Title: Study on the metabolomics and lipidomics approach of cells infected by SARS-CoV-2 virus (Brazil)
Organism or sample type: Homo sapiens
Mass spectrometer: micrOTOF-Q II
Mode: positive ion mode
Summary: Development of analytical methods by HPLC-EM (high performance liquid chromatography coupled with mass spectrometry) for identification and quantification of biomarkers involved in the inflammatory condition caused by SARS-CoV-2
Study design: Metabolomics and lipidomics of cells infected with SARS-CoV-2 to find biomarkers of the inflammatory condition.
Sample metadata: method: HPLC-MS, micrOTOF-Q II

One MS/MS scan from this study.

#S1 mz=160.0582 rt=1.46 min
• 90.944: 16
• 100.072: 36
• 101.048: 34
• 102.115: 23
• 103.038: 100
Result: Ion formula probably C6H10NO4+. A better scan would help confirm this.
